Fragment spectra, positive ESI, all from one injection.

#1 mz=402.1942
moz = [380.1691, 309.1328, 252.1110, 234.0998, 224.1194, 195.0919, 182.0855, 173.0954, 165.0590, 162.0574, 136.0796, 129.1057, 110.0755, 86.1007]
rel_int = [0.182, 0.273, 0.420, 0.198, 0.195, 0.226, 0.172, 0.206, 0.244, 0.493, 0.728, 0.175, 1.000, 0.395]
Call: Unassigned. Observed at 2.9 min.

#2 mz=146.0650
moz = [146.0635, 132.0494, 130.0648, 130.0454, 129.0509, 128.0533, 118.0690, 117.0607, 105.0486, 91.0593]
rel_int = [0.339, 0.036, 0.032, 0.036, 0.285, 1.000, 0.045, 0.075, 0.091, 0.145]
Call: Best ion formula, uncertain: C6H12NOS+. This scan alone may not settle the call. Observed at 3.1 min.
Peaks: 91.0593: C4H11S+ (loss of C2HNO); 118.0690: C5H12NS+ (loss of CO); 128.0533: C6H10NS+ (loss of H2O); 146.0635: C6H12NOS+ (precursor)

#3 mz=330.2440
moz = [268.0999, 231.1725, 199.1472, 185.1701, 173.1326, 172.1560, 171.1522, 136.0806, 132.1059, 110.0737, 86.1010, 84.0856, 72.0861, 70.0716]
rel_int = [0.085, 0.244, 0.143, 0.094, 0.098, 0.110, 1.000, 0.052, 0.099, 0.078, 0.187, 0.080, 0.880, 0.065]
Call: Best ion formula, uncertain: C16H32N3O4+. Much of the strong signal is not assigned to this ion. Observed at 3.3 min.

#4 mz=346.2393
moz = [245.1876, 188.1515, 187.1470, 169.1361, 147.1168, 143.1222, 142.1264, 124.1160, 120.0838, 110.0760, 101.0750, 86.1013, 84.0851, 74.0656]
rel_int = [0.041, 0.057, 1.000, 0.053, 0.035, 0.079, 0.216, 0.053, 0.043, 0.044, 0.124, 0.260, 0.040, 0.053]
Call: Best ion formula, uncertain: C21H32NO3+. This scan alone may not settle the call. Observed at 3.3 min.

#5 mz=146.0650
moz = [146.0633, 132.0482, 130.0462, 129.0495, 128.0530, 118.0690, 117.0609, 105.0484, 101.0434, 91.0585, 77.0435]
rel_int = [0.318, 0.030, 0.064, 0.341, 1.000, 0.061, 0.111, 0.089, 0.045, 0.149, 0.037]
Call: Likely formula C6H11NOS ([M+H]+, ion C6H12NOS+). This scan alone may not settle the call. Observed at 3.2 min.
Peaks: 91.0585: C4H11S+ (loss of C2HNO); 101.0434: C5H9S+ (loss of CH3NO); 118.0690: C5H12NS+ (loss of CO); 128.0530: C6H10NS+ (loss of H2O); 146.0633: C6H12NOS+ (precursor)

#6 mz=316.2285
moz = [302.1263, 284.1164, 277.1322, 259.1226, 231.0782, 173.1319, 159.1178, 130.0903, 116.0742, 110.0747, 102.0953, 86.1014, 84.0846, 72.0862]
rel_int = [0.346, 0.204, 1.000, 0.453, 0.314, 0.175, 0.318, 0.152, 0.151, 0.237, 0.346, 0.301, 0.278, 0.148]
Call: No confident match or formula. Observed at 3.0 min.

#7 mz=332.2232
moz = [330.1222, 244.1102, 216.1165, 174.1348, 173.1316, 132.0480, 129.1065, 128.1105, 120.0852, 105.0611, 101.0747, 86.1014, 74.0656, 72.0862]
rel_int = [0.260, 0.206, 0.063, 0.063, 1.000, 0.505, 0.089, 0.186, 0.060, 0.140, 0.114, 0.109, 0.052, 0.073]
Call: Best ion formula, uncertain: C20H30NO3+. The call may need more than this one scan. Much of the strong signal is not assigned to this ion. Observed at 3.0 min.

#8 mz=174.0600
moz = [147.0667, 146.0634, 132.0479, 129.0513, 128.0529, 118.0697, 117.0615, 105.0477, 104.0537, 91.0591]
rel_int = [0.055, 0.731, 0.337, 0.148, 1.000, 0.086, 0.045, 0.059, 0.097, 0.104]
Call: Ranked ion formulas (unconfirmed): C7H12NO2S+ (score 0.87, explains 79%). The first would be C7H11NO2S as [M+H]+. If C7H12NO2S+: main product ions: 146.0634 C6H12NOS+, 132.0479 C5H10NOS+, 128.0529 C6H10NS+, 118.0697 C5H12NS+, 104.0537 C4H10NS+, 91.0591 C4H11S+. Observed at 3.2 min.

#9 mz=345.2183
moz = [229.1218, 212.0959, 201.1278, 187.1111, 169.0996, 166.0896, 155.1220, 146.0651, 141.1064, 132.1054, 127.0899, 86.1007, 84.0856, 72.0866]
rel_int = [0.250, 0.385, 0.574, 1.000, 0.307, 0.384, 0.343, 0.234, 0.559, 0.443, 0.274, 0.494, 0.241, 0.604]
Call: Best ion formula, uncertain: C15H29N4O5+. Much of the strong signal is not assigned to this ion. Observed at 3.1 min.

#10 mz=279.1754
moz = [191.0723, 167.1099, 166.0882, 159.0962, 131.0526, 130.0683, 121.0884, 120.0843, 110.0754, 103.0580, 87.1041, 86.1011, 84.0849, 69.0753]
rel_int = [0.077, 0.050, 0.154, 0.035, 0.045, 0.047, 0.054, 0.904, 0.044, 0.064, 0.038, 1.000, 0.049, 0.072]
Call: Best ion formula, uncertain: C20H23O+. May be an in-source fragment. Much of the strong signal is not assigned to this ion. Observed at 3.3 min.

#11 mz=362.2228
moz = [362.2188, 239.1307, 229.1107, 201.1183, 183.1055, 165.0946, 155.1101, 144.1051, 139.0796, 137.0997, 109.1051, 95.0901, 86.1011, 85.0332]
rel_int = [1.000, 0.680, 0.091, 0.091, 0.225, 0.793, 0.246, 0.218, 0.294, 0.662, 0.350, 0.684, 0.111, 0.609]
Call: Best ion formula, uncertain: C17H32NO7+. Much of the strong signal is not assigned to this ion. Observed at 3.1 min.

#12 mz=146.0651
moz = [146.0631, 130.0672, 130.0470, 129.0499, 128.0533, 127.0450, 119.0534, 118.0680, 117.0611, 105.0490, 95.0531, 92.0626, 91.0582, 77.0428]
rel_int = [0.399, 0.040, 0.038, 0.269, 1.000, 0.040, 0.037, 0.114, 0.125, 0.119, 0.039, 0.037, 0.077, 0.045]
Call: Best ion formula, uncertain: C6H12NOS+. This scan alone may not settle the call. Observed at 3.1 min.
Peaks: 77.0428: C3H9S+ (loss of C3H3NO); 91.0582: C4H11S+ (loss of C2HNO); 118.0680: C5H12NS+ (loss of CO); 128.0533: C6H10NS+ (loss of H2O); 146.0631: C6H12NOS+ (precursor)

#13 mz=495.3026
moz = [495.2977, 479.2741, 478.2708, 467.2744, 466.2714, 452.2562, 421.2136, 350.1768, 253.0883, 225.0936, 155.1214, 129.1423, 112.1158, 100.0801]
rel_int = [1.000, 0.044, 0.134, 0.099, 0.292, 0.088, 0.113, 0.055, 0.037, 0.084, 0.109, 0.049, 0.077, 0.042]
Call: Likely formula C28H38N4O4 ([M+H]+, ion C28H39N4O4+). Class: Macrolactams. Observed at 3.3 min.
Peaks: 225.0936: C15H13O2+; 253.0883: C16H13O3+; 350.1768: C22H24NO3+; 421.2136: C25H29N2O4+ (loss of C3H10N2); 452.2562: C26H34N3O4+ (loss of C2H5N); 466.2714: C27H36N3O4+ (loss of CH3N); 478.2708: C28H36N3O4+ (loss of NH3); 495.2977: C28H39N4O4+ (precursor)
Candidates for C28H38N4O4 [M+H]+, with the chance of each: O=C1CC2NCCCNCCCCN(CCCN1)C(=O)CCc1ccc(O)c(c1)Oc1ccc2cc1 (in silico): 0.17; something else: 0.83

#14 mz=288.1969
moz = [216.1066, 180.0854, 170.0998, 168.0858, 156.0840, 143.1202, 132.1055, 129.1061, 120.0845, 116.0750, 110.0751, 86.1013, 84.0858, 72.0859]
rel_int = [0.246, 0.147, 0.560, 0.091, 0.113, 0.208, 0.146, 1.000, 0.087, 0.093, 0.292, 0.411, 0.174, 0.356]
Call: No annotation. Observed at 3.1 min.

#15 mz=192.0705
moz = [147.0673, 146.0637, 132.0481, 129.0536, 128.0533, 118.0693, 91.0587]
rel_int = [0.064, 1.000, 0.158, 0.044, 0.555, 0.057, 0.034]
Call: [M+H]+ of C7H13NO3S; best candidate, uncertain: N-acetyl-dl-methionine, CSCCC(NC(C)=O)C(=O)O. Class: Carboxylic acids and derivatives. Observed at 3.1 min.
Peaks: 118.0693: C5H12NS+ (loss of C2H2O3); 128.0533: C6H10NS+ (loss of CH2O2 + H2O); 132.0481: C5H10NOS+ (loss of C2H4O2); 146.0637: C6H12NOS+ (loss of CH2O2)
Candidates for C7H13NO3S [M+H]+, with the chance of each: N-acetyl-dl-methionine, CSCCC(NC(C)=O)C(=O)O: 0.52; CC(=O)CNC(CCS)C(=O)O: 0.05; something else: 0.43

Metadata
Source: Mus musculus
MS platform: impact
Time: day 3 post-infection
Infection phase: post
Material: feces
Latitude and longitude as deposited: 32.84 N, 117.26 W
Method: LC-MS C18 positive ESI, maXis Impact
Health: healthy
Treatment: uninfected control
Extract: 50% methanol
